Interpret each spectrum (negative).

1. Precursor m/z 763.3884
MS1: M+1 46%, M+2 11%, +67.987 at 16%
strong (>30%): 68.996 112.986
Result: Ion formula probably C38H60NaO14-. Another ion of the same compound would help confirm this. (p = 0.75). Retention time: 9.1 min. Energy setting: 60.
Peak assignments: m/z 68.996 CH2NaO2-; m/z 112.986 C2H2NaO4-

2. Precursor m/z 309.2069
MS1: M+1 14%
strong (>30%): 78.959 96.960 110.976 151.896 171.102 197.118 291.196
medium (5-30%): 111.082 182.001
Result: Likely formula C18H30O4 ([M-H]-, ion C18H29O4-). Much of the strong signal is not assigned to this ion. Retention time: 9.1 min. Energy setting: 60.

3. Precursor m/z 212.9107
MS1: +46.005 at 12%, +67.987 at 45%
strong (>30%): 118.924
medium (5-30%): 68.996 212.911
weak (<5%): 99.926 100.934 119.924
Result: Reads as inorganic or metal-containing ion. (p = 0.80). Retention time: 9.2 min. Energy setting: 60.

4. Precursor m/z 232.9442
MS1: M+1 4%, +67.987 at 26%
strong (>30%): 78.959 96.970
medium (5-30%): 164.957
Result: Reads as inorganic or metal-containing ion. (p = 0.80). Retention time: 9.3 min. Energy setting: 60.

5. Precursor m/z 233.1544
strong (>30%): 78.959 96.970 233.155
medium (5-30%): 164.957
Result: Ion formula probably C15H21O2-. Much of the strong signal is not assigned to this ion. The spectrum may be mixed. Retention time: 9.3 min. Energy setting: 60.

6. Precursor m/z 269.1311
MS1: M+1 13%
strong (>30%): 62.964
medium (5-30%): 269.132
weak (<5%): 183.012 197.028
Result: Likely formula C14H23O3P ([M-H]-, ion C14H22O3P-). (p = 0.82). Retention time: 9.3 min. Energy setting: 60.
Chance of each structure for C14H23O3P [M-H]-: [4-(2,4,4-trimethylpentan-2-yl)phenyl] dihydrogen phosphite, CC(C)(C)CC(C)(C)c1ccc(OP(O)O)cc1: 0.48; [4-(2-methylheptan-2-yl)phenyl] dihydrogen phosphite, CCCCCC(C)(C)c1ccc(OP(O)O)cc1: 0.06; other: 0.46

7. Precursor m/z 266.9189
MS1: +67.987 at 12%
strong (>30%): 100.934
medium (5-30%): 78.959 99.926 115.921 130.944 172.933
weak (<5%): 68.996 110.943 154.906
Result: Reads as inorganic or metal-containing ion. (p = 0.80). Retention time: 9.3 min. Energy setting: 60.

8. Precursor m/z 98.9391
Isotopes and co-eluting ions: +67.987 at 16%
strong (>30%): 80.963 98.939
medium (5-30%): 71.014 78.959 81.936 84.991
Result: Reads as inorganic or metal-containing ion. (p = 0.80). Retention time: 9.3 min. Energy setting: 60.

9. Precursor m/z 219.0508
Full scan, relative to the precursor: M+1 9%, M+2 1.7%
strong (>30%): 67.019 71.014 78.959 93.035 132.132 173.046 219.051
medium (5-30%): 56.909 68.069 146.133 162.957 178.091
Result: The ion is C8H11O7-. Likely class: Organooxygen compounds. A better scan would help confirm this. (p = 0.97). Retention time: 9.3 min. Energy setting: 60.
Peak assignments: m/z 67.019 C4H3O-; m/z 71.014 C3H3O2-; m/z 93.035 C6H5O-; m/z 173.046 C7H9O5- loss of CH2O2; m/z 219.051 C8H11O7- (precursor)

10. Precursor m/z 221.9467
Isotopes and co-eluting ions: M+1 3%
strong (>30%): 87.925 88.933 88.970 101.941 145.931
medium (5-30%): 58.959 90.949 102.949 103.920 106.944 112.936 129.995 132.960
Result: Reads as inorganic or metal-containing ion. (p = 0.80). Retention time: 9.3 min. Energy setting: 60.

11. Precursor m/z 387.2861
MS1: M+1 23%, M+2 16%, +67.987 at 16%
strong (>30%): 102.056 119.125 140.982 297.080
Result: Ion formula probably C20H39N2O5-. (p = 0.52). Retention time: 9.4 min. Energy setting: 60.
Chance of each structure for C19H38N2O3 [M+HCOO]-: Lauramidopropyl betaine, CCCCCCCCCCCC(=O)NCCC[N+](C)(C)CC(=O)[O-]: 0.27; other: 0.73
Peak assignments: m/z 102.056 C4H8NO2-

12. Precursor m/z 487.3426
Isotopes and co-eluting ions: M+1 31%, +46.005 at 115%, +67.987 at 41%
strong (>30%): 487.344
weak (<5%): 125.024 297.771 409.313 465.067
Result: The ion is C30H47O5-. Retention time: 9.4 min. Energy setting: 60.

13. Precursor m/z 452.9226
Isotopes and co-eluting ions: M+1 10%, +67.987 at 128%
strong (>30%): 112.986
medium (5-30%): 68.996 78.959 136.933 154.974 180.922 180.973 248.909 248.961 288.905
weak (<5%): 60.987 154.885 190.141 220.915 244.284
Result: Reads as inorganic or metal-containing ion. (p = 0.80). Retention time: 9.4 min. Energy setting: 60.

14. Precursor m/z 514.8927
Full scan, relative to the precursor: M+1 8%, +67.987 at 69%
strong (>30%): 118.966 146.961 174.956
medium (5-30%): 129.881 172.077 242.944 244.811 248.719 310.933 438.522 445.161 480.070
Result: Reads as inorganic or metal-containing ion. (p = 0.80). Retention time: 9.5 min. Energy setting: 60.

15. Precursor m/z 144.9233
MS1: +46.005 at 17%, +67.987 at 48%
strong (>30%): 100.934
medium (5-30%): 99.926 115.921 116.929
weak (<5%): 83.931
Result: Reads as inorganic or metal-containing ion. (p = 0.80). Retention time: 9.5 min. Energy setting: 60.

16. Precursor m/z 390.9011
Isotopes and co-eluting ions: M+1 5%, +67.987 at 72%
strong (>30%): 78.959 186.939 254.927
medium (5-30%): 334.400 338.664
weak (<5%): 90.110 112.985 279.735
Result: Reads as inorganic or metal-containing ion. (p = 0.80). Retention time: 9.5 min. Energy setting: 60.

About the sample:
Instrument: Thermo Q Exactive Orbitrap
Run type: pooled QC
Method: negative mode
Run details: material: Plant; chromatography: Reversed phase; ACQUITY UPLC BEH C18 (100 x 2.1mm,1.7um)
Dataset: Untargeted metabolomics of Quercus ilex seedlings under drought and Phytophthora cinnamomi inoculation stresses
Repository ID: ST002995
